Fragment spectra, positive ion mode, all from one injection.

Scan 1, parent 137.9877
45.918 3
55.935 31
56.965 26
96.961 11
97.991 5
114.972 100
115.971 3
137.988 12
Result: Likely inorganic or metal-containing ion. tR 3.9 min. Energy setting: 30.

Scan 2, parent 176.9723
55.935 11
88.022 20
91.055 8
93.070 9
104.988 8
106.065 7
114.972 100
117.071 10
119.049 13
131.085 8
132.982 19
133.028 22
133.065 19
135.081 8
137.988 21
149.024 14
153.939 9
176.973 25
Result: Likely inorganic or metal-containing ion. tR 3.9 min. Energy setting: 30.

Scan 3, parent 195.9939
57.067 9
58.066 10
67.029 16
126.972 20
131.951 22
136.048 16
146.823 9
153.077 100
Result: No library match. No confident formula. tR 3.9 min. Energy setting: 30.

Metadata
Species: Staphylococcus xylosus
MS platform: Thermo Orbitrap Exploris 120
This injection: strain: isolate E63; group: psychrophile; material: sterilized milk culture; treatment: psychrophilic isolate inoculated, 6.5 C for 10 days; method: positive ion mode; chromatography: Reversed phase; ACQUITY UPLC HSS T3 (150 x 2.1mm,1.8um)
Dataset: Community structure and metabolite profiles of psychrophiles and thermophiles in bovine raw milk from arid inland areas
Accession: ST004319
